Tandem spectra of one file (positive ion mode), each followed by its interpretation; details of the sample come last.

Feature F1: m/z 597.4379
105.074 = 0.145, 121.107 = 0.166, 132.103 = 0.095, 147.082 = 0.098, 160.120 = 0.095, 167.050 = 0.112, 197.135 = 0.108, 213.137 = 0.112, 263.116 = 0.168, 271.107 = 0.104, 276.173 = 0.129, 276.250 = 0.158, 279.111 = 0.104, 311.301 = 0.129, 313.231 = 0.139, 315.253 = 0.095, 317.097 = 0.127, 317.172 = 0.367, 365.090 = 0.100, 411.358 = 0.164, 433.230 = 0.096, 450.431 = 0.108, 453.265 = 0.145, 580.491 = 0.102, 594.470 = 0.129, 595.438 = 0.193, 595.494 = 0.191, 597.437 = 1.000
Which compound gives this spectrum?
Best ion formula, uncertain: C32H62NaO8+. This ion alone may not settle the call. Retention time: 526 s.

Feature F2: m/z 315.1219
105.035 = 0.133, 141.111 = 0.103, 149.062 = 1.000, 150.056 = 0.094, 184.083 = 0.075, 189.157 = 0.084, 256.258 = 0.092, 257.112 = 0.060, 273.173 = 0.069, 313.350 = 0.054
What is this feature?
Best ion formula, uncertain: C18H19O5+. This scan alone may not settle the call. Some main peaks are unassigned, so the spectrum may be mixed. Retention time: 534 s.

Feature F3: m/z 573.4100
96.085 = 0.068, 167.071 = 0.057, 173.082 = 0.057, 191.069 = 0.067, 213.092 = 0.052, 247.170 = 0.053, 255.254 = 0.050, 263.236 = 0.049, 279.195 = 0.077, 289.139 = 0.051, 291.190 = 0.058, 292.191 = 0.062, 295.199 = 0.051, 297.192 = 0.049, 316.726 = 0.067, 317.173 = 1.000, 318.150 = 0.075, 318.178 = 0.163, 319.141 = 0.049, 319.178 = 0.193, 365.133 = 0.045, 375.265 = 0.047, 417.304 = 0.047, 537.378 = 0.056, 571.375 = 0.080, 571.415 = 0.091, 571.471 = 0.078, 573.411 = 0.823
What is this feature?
Likely formula C33H58O6 ([M+Na]+, ion C33H58NaO6+). This scan alone may not settle the call. Retention time: 526 s.
Assigned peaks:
573.411 C33H58NaO6+ (precursor)
417.304 C26H41O4+
317.173 C17H26NaO4+
291.190 C16H28NaO3+
289.139 C15H22NaO4+
247.170 C16H23O2+
213.092 C14H13O2+
173.082 C8H13O4+
167.071 C9H11O3+

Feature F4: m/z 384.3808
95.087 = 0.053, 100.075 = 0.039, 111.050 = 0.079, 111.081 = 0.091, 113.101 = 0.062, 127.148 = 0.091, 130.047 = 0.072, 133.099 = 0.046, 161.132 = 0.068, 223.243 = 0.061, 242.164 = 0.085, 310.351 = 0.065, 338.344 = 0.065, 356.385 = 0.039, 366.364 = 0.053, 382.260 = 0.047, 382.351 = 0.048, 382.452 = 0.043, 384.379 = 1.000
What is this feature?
Best ion formula, uncertain: C24H50NO2+. This scan alone may not settle the call. Retention time: 537 s.

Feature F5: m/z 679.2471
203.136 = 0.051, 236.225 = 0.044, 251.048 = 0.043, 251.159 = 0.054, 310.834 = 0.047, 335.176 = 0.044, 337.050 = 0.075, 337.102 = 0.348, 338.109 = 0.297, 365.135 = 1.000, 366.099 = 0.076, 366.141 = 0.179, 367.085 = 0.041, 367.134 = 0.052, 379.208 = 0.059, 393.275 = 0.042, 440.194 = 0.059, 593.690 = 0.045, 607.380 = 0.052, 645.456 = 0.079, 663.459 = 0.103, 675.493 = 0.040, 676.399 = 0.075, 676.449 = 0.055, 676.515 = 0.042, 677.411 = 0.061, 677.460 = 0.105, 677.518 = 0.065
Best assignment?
Tentative formulas, best first: C33H40N2NaO12+ 0.10. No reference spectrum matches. Retention time: 534 s.

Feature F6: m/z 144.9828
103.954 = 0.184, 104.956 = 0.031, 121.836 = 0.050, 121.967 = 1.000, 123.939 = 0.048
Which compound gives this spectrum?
Best ion formula, uncertain: C5H2N2NaS+. This scan alone may not settle the call. Some main peaks are unassigned, so the spectrum may be mixed. Retention time: 535 s.

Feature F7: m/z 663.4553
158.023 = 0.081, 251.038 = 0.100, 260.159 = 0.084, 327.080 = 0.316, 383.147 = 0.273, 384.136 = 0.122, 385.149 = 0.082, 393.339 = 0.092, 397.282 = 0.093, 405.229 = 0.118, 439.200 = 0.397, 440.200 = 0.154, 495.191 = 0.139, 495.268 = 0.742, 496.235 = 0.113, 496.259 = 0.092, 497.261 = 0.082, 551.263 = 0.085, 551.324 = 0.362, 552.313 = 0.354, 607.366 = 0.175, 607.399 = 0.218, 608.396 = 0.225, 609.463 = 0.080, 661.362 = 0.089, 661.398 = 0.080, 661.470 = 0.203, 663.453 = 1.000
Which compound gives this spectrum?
Likely formula C42H63O4P ([M+H]+, ion C42H64O4P+). Retention time: 529 s.

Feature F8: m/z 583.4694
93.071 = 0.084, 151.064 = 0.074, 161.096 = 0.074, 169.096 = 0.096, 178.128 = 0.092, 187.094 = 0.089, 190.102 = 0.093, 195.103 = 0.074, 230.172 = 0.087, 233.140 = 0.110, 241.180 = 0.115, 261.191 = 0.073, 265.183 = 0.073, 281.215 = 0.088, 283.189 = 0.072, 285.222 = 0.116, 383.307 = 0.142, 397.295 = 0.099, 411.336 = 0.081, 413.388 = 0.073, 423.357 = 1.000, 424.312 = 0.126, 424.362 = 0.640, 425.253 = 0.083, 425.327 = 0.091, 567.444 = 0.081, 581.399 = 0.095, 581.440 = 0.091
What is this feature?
Best ion formula, uncertain: C38H63O4+. This scan alone may not settle the call. Some main peaks are unassigned, so the spectrum may be mixed. Retention time: 534 s.

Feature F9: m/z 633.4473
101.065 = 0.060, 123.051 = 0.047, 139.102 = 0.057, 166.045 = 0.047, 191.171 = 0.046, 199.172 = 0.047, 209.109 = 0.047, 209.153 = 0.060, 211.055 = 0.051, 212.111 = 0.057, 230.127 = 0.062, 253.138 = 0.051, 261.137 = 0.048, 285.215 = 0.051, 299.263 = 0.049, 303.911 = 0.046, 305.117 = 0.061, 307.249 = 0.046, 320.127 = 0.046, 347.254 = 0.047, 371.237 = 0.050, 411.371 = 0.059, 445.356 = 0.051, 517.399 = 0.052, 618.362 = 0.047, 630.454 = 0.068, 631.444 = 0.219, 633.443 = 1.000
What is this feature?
Best ion formula, uncertain: C39H62NaO5+. This ion alone may not settle the call. Retention time: 525 s.

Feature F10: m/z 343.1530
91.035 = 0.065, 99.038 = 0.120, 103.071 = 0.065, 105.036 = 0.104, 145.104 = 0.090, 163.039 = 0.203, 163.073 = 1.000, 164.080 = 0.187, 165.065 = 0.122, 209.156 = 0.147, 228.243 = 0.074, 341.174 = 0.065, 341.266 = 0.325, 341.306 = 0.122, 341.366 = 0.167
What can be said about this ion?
Best ion formula, uncertain: C20H23O5+. Some main peaks are unassigned, so the spectrum may be mixed. Retention time: 536 s.

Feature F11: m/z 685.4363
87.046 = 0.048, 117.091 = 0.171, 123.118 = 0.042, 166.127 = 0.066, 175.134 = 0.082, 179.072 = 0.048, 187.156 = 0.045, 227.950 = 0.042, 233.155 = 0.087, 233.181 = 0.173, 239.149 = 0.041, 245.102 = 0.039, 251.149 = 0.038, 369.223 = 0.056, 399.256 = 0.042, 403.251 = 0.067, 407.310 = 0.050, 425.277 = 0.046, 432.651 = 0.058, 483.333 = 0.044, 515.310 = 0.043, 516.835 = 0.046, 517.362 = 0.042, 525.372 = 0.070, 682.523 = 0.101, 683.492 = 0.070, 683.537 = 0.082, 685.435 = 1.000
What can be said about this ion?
Best ion formula, uncertain: C42H63NaO4P+. This ion alone may not settle the call. Retention time: 529 s.

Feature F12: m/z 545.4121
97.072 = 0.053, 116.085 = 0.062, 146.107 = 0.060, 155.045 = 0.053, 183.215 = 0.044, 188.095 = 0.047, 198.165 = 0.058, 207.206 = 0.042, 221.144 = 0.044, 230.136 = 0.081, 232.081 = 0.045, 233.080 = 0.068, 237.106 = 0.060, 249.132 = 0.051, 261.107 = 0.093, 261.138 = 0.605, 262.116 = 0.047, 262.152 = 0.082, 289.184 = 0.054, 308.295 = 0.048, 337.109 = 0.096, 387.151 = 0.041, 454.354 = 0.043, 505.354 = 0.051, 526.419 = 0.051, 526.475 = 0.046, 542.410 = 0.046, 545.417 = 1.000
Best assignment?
Best ion formula, uncertain: C32H58NaO5+. This ion alone may not settle the call. Retention time: 534 s.

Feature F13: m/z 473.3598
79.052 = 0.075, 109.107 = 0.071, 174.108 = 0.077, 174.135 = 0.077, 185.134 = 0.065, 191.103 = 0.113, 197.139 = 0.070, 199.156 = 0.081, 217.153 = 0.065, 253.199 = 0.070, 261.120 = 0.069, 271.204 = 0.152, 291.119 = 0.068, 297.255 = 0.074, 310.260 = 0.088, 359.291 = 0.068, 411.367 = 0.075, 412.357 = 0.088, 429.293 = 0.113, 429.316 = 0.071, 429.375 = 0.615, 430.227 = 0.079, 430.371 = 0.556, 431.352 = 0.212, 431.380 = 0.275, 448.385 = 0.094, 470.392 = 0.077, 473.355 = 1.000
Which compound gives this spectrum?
Neutral losses: C2H2O to 431.352, CO2 to 429.375. Formula: undetermined. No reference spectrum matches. Retention time: 531 s.

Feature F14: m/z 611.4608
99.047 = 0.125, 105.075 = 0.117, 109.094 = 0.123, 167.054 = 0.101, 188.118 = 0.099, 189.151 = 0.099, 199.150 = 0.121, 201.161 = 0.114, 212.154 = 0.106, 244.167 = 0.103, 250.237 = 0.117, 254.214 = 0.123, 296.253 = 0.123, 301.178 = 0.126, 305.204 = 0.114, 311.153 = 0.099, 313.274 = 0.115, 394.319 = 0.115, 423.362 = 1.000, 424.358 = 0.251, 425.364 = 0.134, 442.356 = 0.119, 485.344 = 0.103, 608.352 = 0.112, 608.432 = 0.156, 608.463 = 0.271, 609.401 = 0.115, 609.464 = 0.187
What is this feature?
Best ion formula, uncertain: C39H63O5+. This scan alone may not settle the call. Retention time: 527 s.

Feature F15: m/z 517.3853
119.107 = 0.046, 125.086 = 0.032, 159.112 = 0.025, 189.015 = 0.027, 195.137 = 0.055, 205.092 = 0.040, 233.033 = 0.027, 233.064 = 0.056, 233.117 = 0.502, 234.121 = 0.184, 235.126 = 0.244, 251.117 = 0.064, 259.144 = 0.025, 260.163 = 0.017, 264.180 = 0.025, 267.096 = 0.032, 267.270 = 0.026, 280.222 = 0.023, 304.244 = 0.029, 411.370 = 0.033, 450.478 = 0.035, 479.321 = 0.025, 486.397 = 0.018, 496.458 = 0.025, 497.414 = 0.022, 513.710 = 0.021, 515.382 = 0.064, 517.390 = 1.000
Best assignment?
Likely formula C30H54O5 ([M+Na]+, ion C30H54NaO5+). This scan alone may not settle the call. Retention time: 527 s.
Assigned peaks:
517.390 C30H54NaO5+ (precursor)
267.270 C18H35O+
119.107 C6H15O2+

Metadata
Organism: Homo sapiens
Mass spectrometer: maXis
Sample metadata: extract: 80% methanol; treatment: decomposition of donor body outdoors; material: skin swab; clinical group: deceased; method: reverse phase C18, positive ESI, maXis II
Study: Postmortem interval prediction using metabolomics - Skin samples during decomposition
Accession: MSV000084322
